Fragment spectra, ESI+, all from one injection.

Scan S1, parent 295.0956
- [295.0958 100] [C18H15O4+ (precursor)]
- [267.1011 48] [C17H15O3+ (loss of CO)]
- [137.0459 36]
- [163.0753 26] [C10H11O2+ (loss of C8H4O2)]
- [249.0907 19] [C17H13O2+ (loss of CH2O2)]
- [133.0646 17] [C9H9O+ (loss of C9H6O3)]
- [99.0440 12] [C5H7O2+ (loss of C13H8O2)]
- [107.0855 12]
- [221.0960 11] [C16H13O+ (loss of C2H2O3)]
- [135.0804 11]
Assignment: Ion formula probably C18H15O4+. Observed at 2.4 min.

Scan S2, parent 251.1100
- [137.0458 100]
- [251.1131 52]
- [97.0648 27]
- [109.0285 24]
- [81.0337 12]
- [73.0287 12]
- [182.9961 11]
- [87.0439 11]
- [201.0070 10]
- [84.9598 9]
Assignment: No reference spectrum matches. No confident formula. By mass alone: 109.0285 C6H5O2+, 97.0648 C6H9O+, 87.0439 C4H7O2+, 81.0337 C5H5O+, 73.0287 C3H5O2+. Observed at 0.7 min.

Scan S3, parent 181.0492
- [181.0494 100] [C9H9O4+ (precursor)]
- [171.0651 20]
- [121.1011 10]
- [65.0389 8] [C5H5+ (loss of C4H4O4)]
- [85.0284 8] [C4H5O2+ (loss of C5H4O2)]
- [125.0597 5] [C7H9O2+ (loss of C2O2)]
- [110.0362 4] [C6H6O2+•]
- [97.0647 4] [C6H9O+ (loss of C3O3)]
- [111.0440 4] [C6H7O2+ (loss of C3H2O2)]
- [67.0545 4] [C5H7+ (loss of C4H2O4)]
Assignment: Tentatively Syringic acid, COc1cc(C(=O)O)cc(OC)c1O (C9H10O5, [M+H-H2O]+). Observed at 2.4 min.
Ranked candidates for C9H10O5 [M+H-H2O]+: Syringic acid, COc1cc(C(=O)O)cc(OC)c1O: 0.56 | 3-Hydroxy-4,5-dimethoxybenzoic acid, COc1cc(C(=O)O)cc(O)c1OC: 0.05 | something else: 0.39

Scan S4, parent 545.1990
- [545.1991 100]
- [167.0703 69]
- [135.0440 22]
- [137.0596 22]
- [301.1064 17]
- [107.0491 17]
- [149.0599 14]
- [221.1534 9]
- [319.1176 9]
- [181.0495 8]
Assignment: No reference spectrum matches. No confident formula. By mass alone: 107.0491 C7H7O+. Observed at 2.3 min.

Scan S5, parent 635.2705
- [305.1487 100] [C16H21N2O4+]
- [148.0756 36] [C9H10NO+]
- [140.0705 35] [C7H10NO2+]
- [287.1383 30] [C16H19N2O3+]
- [122.0599 8] [C7H8NO+]
- [306.1520 6]
- [321.1439 6] [C16H21N2O5+]
- [303.1327 6] [C16H19N2O4+]
- [450.2021 5] [C25H28N3O5+ (loss of C8H11NO4)]
Assignment: C33H39N4O9+; most likely C33H38N4O9 as [M+H]+. No structure assigned. A better scan would help confirm this. Observed at 2.4 min.

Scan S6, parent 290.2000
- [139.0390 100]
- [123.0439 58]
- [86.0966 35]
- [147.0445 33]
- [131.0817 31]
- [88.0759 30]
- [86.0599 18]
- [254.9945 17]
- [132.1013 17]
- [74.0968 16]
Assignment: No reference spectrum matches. No confident formula. By mass alone: 88.0759 C4H10NO+, 86.0966 C5H12N+, 86.0599 C4H8NO+, 74.0968 C4H12N+. Commonly read as 86.0966 (leucine or isoleucine immonium), though other structures fit. Observed at 0.7 min.

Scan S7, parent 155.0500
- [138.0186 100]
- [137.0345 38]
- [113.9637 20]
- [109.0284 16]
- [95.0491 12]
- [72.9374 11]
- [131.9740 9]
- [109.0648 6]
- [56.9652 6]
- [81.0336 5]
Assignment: Ion formula probably C6H12NaOS+. Another ion of the same compound would help confirm this. Some main peaks are unassigned, so the spectrum may be mixed. Observed at 0.5 min.

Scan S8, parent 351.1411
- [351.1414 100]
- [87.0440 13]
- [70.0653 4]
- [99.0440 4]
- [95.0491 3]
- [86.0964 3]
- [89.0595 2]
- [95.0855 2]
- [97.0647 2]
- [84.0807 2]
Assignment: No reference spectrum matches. No confident formula. By mass alone: 99.0440 C5H7O2+, 97.0647 C6H9O+, 95.0855 C7H11+, 95.0491 C6H7O+, 89.0595 C4H9O2+, 87.0440 C4H7O2+, 86.0964 C5H12N+, 84.0807 C5H10N+, 70.0653 C4H8N+. Commonly read as 89.0595 (polyethylene glycol unit), 86.0964 (leucine or isoleucine immonium), 84.0807 (lysine or pipecolate immonium), though other structures fit. Observed at 1.9 min.

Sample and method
Source given for the study: environmental samples
Mass spectrometer: Q Exactive
Preparation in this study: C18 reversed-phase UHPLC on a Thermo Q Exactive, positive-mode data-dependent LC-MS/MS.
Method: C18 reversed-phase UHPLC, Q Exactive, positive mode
Project: EMP 500 Metabolomics
